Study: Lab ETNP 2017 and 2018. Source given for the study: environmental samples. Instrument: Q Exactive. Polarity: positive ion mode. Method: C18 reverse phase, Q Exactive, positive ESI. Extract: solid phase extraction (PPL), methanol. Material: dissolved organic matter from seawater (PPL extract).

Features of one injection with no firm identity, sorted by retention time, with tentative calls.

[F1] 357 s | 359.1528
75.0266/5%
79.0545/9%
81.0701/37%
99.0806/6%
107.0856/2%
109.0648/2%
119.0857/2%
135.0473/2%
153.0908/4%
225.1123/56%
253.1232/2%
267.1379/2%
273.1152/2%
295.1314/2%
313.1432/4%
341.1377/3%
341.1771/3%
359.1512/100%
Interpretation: Small ions: 99.0806 C6H11O+, 81.0701 C6H9+, 79.0545 C6H7+. Formula candidates: C17H27O6S+, score 0.11.

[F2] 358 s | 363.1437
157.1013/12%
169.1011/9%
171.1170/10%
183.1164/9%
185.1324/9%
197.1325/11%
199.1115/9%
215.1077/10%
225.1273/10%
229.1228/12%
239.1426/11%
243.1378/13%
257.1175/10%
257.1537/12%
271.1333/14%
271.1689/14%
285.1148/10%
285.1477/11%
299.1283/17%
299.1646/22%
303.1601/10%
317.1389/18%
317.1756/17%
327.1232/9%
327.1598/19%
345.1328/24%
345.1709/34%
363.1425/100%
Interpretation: Likely formula C19H22O7 ([M+H]+, ion C19H23O7+). (p = 0.90).
Annotated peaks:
157.1013 = C12H13+
169.1011 = C13H13+ (loss of C6H10O7)
171.1170 = C13H15+ (loss of C6H8O7)
183.1164 = C14H15+ (loss of C5H8O7)
185.1324 = C14H17+ (loss of C5H6O7)
197.1325 = C15H17+ (loss of C4H6O7)
199.1115 = C14H15O+ (loss of C5H8O6)
215.1077 = C14H15O2+ (loss of C5H8O5)
225.1273 = C16H17O+ (loss of C3H6O6)
229.1228 = C15H17O2+ (loss of C4H6O5)
239.1426 = C17H19O+ (loss of C2H4O6)
243.1378 = C16H19O2+ (loss of C3H4O5)
257.1175 = C16H17O3+ (loss of C3H6O4)
257.1537 = C17H21O2+ (loss of C2H2O5)
271.1333 = C17H19O3+ (loss of C2H4O4)
299.1283 = C18H19O4+ (loss of CH2O2 + H2O)
317.1389 = C18H21O5+ (loss of CH2O2)
327.1232 = C19H19O5+ (loss of 2 H2O)
345.1328 = C19H21O6+ (loss of H2O)
363.1425 = C19H23O7+ (precursor)

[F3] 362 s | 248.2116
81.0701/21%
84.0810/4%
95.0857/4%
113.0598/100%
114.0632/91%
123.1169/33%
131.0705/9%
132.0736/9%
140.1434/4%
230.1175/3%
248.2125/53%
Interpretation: Tentative composition C15H26N3+. A better scan would help confirm this. Some main peaks are unassigned, so the spectrum may be mixed.

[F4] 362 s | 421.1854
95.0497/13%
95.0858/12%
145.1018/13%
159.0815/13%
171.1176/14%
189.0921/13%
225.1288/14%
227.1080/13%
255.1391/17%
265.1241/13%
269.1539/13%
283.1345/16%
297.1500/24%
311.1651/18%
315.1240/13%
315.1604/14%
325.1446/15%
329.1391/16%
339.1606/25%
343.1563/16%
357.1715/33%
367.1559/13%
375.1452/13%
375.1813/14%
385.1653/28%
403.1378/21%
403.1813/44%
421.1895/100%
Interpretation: Mass differences fit 2 H2O to 385.1653. Small ions: 95.0858 C7H11+, 95.0497 C6H7O+.

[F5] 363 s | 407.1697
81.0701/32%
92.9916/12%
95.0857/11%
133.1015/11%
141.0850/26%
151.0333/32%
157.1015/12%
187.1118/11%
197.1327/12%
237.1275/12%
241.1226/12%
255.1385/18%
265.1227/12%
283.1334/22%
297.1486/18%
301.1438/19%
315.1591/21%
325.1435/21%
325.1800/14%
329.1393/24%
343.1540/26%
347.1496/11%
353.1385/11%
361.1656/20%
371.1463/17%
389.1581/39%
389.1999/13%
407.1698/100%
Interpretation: Likely formula C21H26O8 ([M+H]+, ion C21H27O8+). Likely class: Prenol lipids. A better scan would help confirm this. (p = 0.78).
Annotated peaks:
81.0701 = C6H9+
95.0857 = C7H11+
133.1015 = C10H13+
157.1015 = C12H13+
187.1118 = C13H15O+
197.1327 = C15H17+
237.1275 = C17H17O+ (loss of C4H10O7)
241.1226 = C16H17O2+ (loss of C5H10O6)
255.1385 = C17H19O2+ (loss of C4H8O6)
265.1227 = C18H17O2+ (loss of C3H10O6)
283.1334 = C18H19O3+ (loss of C3H8O5)
297.1486 = C19H21O3+ (loss of C2H6O5)
301.1438 = C18H21O4+ (loss of C3H6O4)
315.1591 = C19H23O4+ (loss of C2H4O4)
325.1435 = C20H21O4+ (loss of CH6O4)
329.1393 = C19H21O5+ (loss of C2H6O3)
343.1540 = C20H23O5+ (loss of CH2O2 + H2O)
347.1496 = C19H23O6+ (loss of C2H4O2)
353.1385 = C21H21O5+ (loss of 3 H2O)
361.1656 = C20H25O6+ (loss of CH2O2)
407.1698 = C21H27O8+ (precursor)

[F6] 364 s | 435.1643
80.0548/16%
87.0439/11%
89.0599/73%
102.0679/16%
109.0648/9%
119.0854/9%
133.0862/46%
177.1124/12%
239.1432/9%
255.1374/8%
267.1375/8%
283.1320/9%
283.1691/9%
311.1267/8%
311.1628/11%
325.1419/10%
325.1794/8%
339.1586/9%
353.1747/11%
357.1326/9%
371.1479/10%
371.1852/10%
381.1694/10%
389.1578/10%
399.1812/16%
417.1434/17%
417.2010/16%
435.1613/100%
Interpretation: Mass differences fit CH2O2 to 389.1578, CH2O2 + H2O to 371.1479. Small ions: 133.0862 C6H13O3+, 119.0854 C9H11+, 109.0648 C7H9O+, 89.0599 C4H9O2+, 87.0439 C4H7O2+.

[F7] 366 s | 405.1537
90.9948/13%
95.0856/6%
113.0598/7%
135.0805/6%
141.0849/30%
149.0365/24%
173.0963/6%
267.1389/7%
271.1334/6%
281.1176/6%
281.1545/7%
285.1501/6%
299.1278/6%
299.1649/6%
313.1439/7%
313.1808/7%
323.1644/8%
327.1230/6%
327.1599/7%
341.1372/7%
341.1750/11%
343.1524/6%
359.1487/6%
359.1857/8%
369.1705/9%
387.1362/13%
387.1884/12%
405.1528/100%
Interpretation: Probably not a sample metabolite as such: calcium adduct ion, CaC15H29N2O8+. (p = 0.68)

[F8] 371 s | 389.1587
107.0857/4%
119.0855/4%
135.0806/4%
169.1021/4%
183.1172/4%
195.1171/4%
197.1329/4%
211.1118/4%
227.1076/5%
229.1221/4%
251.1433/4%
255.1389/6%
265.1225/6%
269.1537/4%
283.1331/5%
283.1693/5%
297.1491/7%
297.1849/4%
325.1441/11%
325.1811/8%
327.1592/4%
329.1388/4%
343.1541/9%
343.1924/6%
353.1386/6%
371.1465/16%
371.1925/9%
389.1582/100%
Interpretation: Tentative composition C21H25O7+. A better scan would help confirm this. (p = 0.80).
Annotated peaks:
107.0857 = C8H11+
119.0855 = C9H11+
135.0806 = C9H11O+
169.1021 = C13H13+
183.1172 = C14H15+
195.1171 = C15H15+ (loss of C6H10O7)
197.1329 = C15H17+ (loss of C6H8O7)
211.1118 = C15H15O+ (loss of C6H10O6)
227.1076 = C15H15O2+ (loss of C6H10O5)
229.1221 = C15H17O2+ (loss of C6H8O5)
251.1433 = C18H19O+ (loss of C3H6O6)
255.1389 = C17H19O2+ (loss of C4H6O5)
265.1225 = C18H17O2+ (loss of C3H8O5)
269.1537 = C18H21O2+ (loss of C3H4O5)
283.1331 = C18H19O3+ (loss of C3H6O4)
283.1693 = C19H23O2+ (loss of C2H2O5)
297.1491 = C19H21O3+ (loss of C2H4O4)
325.1441 = C20H21O4+ (loss of CH2O2 + H2O)
327.1592 = C20H23O4+ (loss of CH2O3)
329.1388 = C19H21O5+ (loss of C2H4O2)
343.1541 = C20H23O5+ (loss of CH2O2)
353.1386 = C21H21O5+ (loss of 2 H2O)
389.1582 = C21H25O7+ (precursor)

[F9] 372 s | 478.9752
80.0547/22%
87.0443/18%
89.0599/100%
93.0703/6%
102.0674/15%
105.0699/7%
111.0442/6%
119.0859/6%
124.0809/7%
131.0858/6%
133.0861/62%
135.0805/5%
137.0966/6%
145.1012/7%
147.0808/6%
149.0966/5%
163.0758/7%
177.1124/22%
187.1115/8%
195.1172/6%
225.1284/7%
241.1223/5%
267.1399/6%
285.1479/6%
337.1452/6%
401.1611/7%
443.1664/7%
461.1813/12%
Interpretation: Small ions: 149.0966 C10H13O+, 145.1012 C11H13+, 137.0966 C9H13O+, 135.0805 C9H11O+, 133.0861 C6H13O3+, 131.0858 C10H11+, 119.0859 C9H11+, 111.0442 C6H7O2+, 105.0699 C8H9+, 93.0703 C7H9+, 89.0599 C4H9O2+, 87.0443 C4H7O2+.

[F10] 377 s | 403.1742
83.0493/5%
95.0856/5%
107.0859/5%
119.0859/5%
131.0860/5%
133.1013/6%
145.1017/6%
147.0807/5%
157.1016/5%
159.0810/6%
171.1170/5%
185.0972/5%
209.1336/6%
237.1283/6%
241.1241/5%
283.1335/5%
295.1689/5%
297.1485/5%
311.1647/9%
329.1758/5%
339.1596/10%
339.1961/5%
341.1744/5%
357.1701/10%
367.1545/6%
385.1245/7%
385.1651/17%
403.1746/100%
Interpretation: Tentative composition C22H27O7+. A better scan would help confirm this. (p = 0.85).
Annotated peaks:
83.0493 = C5H7O+
95.0856 = C7H11+
107.0859 = C8H11+
119.0859 = C9H11+
131.0860 = C10H11+
133.1013 = C10H13+
145.1017 = C11H13+
147.0807 = C10H11O+
157.1016 = C12H13+
159.0810 = C11H11O+
171.1170 = C13H15+
209.1336 = C16H17+ (loss of C6H10O7)
237.1283 = C17H17O+ (loss of C5H10O6)
283.1335 = C18H19O3+ (loss of C4H8O4)
295.1689 = C20H23O2+ (loss of C2H4O5)
297.1485 = C19H21O3+ (loss of C3H6O4)
311.1647 = C20H23O3+ (loss of C2H4O4)
329.1758 = C20H25O4+ (loss of C2H2O3)
339.1596 = C21H23O4+ (loss of CH2O2 + H2O)
341.1744 = C21H25O4+ (loss of CH2O3)
357.1701 = C21H25O5+ (loss of CH2O2)
367.1545 = C22H23O5+ (loss of 2 H2O)
385.1651 = C22H25O6+ (loss of H2O)
403.1746 = C22H27O7+ (precursor)

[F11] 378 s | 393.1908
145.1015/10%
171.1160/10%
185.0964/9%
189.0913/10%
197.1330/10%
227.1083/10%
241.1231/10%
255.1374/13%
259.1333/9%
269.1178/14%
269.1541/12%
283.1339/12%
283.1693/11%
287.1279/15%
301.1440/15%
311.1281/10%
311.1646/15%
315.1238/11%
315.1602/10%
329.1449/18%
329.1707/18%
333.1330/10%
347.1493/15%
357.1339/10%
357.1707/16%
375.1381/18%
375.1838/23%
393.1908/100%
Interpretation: Likely formula C21H28O7 ([M+H]+, ion C21H29O7+). (p = 0.88).
Annotated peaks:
145.1015 = C11H13+
171.1160 = C13H15+
185.0964 = C13H13O+
189.0913 = C12H13O2+
197.1330 = C15H17+ (loss of C6H12O7)
241.1231 = C16H17O2+ (loss of C5H12O5)
255.1374 = C17H19O2+ (loss of C4H10O5)
259.1333 = C16H19O3+ (loss of C5H10O4)
269.1541 = C18H21O2+ (loss of C3H8O5)
283.1339 = C18H19O3+ (loss of C3H10O4)
283.1693 = C19H23O2+ (loss of C2H6O5)
287.1279 = C17H19O4+ (loss of C4H10O3)
301.1440 = C18H21O4+ (loss of C3H8O3)
311.1281 = C19H19O4+ (loss of C2H10O3)
311.1646 = C20H23O3+ (loss of CH6O4)
315.1238 = C18H19O5+ (loss of C3H10O2)
315.1602 = C19H23O4+ (loss of C2H6O3)
333.1330 = C18H21O6+ (loss of C3H8O)
347.1493 = C19H23O6+ (loss of C2H6O)
357.1707 = C21H25O5+ (loss of 2 H2O)
393.1908 = C21H29O7+ (precursor)

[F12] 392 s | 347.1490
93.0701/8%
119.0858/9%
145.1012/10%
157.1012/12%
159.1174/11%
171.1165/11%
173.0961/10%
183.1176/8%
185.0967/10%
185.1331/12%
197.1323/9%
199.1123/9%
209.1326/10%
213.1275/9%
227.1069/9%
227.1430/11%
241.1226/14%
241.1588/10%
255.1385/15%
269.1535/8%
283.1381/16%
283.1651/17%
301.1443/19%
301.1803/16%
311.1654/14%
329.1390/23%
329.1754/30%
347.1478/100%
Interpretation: Likely formula C19H22O6 ([M+H]+, ion C19H23O6+). (p = 0.92).
Annotated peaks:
93.0701 = C7H9+
119.0858 = C9H11+
145.1012 = C11H13+
157.1012 = C12H13+ (loss of C7H10O6)
159.1174 = C12H15+ (loss of C7H8O6)
171.1165 = C13H15+ (loss of C6H8O6)
173.0961 = C12H13O+ (loss of C7H10O5)
183.1176 = C14H15+ (loss of C5H8O6)
185.0967 = C13H13O+ (loss of C6H10O5)
185.1331 = C14H17+ (loss of C5H6O6)
197.1323 = C15H17+ (loss of C4H6O6)
199.1123 = C14H15O+ (loss of C5H8O5)
209.1326 = C16H17+ (loss of C3H6O6)
213.1275 = C15H17O+ (loss of C4H6O5)
227.1069 = C15H15O2+ (loss of C4H8O4)
227.1430 = C16H19O+ (loss of C3H4O5)
241.1226 = C16H17O2+ (loss of C3H6O4)
241.1588 = C17H21O+ (loss of C2H2O5)
255.1385 = C17H19O2+ (loss of C2H4O4)
269.1535 = C18H21O2+ (loss of CH2O4)
301.1443 = C18H21O4+ (loss of CH2O2)
329.1390 = C19H21O5+ (loss of H2O)
347.1478 = C19H23O6+ (precursor)

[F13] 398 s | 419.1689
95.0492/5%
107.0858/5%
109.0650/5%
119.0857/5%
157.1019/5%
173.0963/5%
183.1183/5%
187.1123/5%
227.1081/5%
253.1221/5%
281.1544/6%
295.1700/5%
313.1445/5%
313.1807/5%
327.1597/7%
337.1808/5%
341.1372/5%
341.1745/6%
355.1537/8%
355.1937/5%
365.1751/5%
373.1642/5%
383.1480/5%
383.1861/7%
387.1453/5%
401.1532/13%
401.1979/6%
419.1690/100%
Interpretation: Tentative composition C22H27O8+. (p = 0.73).
Annotated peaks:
95.0492 = C6H7O+
107.0858 = C8H11+
109.0650 = C7H9O+
119.0857 = C9H11+
157.1019 = C12H13+
173.0963 = C12H13O+
187.1123 = C13H15O+
253.1221 = C17H17O2+ (loss of C5H10O6)
281.1544 = C19H21O2+ (loss of C3H6O6)
295.1700 = C20H23O2+ (loss of C2H4O6)
313.1445 = C19H21O4+ (loss of C3H6O4)
313.1807 = C20H25O3+ (loss of C2H2O5)
327.1597 = C20H23O4+ (loss of C2H4O4)
341.1745 = C21H25O4+ (loss of CH2O4)
355.1537 = C21H23O5+ (loss of CH2O2 + H2O)
373.1642 = C21H25O6+ (loss of CH2O2)
419.1690 = C22H27O8+ (precursor)

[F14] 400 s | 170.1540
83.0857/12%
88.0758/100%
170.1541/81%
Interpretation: Likely formula C10H19NO ([M+H]+, ion C10H20NO+). (p = 0.76).
Annotated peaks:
83.0857 = C6H11+ (loss of C4H9NO)
88.0758 = C4H10NO+ (loss of C6H10)
170.1541 = C10H20NO+ (precursor)

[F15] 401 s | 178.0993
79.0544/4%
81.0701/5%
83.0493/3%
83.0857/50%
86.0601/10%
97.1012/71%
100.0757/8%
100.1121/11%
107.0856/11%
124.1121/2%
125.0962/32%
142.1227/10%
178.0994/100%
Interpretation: [M+H]+ of C8H16ClNO; best candidate, uncertain: 8-chlorooctanamide, NC(=O)CCCCCCCCl. Likely class: Fatty Acyls. (p = 0.64).
Ranked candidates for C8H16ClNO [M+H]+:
8-chlorooctanamide, NC(=O)CCCCCCCCl (0.64)
other (0.36)
Annotated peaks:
79.0544 = C6H7+ (loss of C2H10ClNO)
81.0701 = C6H9+ (loss of C2H8ClNO)
83.0857 = C6H11+ (loss of C2H6ClNO)
86.0601 = C4H8NO+ (loss of C4H9Cl)
97.1012 = C7H13+ (loss of CH4ClNO)
100.0757 = C5H10NO+ (loss of C3H7Cl)
100.1121 = C6H14N+ (loss of C2H3ClO)
142.1227 = C8H16NO+ (loss of HCl)
178.0994 = C8H17ClNO+ (precursor)

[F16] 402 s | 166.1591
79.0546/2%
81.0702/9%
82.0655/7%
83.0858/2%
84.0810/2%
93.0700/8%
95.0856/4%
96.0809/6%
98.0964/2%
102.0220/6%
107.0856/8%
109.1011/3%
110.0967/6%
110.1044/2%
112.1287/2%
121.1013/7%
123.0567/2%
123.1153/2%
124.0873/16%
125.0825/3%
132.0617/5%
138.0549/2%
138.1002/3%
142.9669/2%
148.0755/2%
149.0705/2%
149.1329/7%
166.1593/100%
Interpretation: Ion formula C11H20N+; adduct and structure open. May be an in-source fragment. (p = 0.99).
Annotated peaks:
79.0546 = C6H7+ (loss of C5H13N)
81.0702 = C6H9+ (loss of C5H11N)
82.0655 = C5H8N+ (loss of C6H12)
83.0858 = C6H11+ (loss of C5H9N)
84.0810 = C5H10N+ (loss of C6H10)
93.0700 = C7H9+ (loss of C4H11N)
95.0856 = C7H11+ (loss of C4H9N)
96.0809 = C6H10N+ (loss of C5H10)
98.0964 = C6H12N+ (loss of C5H8)
107.0856 = C8H11+ (loss of C3H9N)
109.1011 = C8H13+ (loss of C3H7N)
110.0967 = C7H12N+ (loss of C4H8)
121.1013 = C9H13+ (loss of C2H7N)
149.1329 = C11H17+ (loss of NH3)
166.1593 = C11H20N+ (precursor)

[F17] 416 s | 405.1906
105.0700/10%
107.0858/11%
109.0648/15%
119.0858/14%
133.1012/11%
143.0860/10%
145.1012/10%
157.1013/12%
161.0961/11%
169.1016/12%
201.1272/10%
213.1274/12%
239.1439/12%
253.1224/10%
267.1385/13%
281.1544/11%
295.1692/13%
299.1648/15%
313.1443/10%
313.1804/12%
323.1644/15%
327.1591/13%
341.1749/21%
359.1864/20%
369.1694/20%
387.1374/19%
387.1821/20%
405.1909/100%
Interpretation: Likely formula C22H28O7 ([M+H]+, ion C22H29O7+). (p = 0.83).
Annotated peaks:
105.0700 = C8H9+
107.0858 = C8H11+
109.0648 = C7H9O+
119.0858 = C9H11+
133.1012 = C10H13+
143.0860 = C11H11+
145.1012 = C11H13+
157.1013 = C12H13+
161.0961 = C11H13O+
169.1016 = C13H13+
201.1272 = C14H17O+
213.1274 = C15H17O+ (loss of C7H12O6)
239.1439 = C17H19O+ (loss of C5H10O6)
253.1224 = C17H17O2+ (loss of C5H12O5)
267.1385 = C18H19O2+ (loss of C4H10O5)
281.1544 = C19H21O2+ (loss of C3H8O5)
295.1692 = C20H23O2+ (loss of C2H6O5)
299.1648 = C19H23O3+ (loss of C3H6O4)
313.1443 = C19H21O4+ (loss of C3H8O3)
313.1804 = C20H25O3+ (loss of C2H4O4)
323.1644 = C21H23O3+ (loss of CH6O4)
327.1591 = C20H23O4+ (loss of C2H6O3)
341.1749 = C21H25O4+ (loss of CH2O2 + H2O)
359.1864 = C21H27O5+ (loss of CH2O2)
369.1694 = C22H25O5+ (loss of 2 H2O)
405.1909 = C22H29O7+ (precursor)

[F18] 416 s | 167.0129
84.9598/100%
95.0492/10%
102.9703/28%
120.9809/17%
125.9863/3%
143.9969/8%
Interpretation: Reads as inorganic or metal-containing ion. (p = 0.80)

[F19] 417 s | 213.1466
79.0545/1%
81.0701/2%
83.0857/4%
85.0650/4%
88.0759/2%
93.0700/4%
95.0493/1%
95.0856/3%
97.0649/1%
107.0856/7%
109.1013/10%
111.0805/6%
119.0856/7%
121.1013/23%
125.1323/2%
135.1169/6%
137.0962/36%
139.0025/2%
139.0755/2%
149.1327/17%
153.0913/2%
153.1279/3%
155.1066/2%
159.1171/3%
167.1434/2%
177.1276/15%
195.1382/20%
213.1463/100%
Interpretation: Small ions: 139.0755 C8H11O2+, 137.0962 C9H13O+.
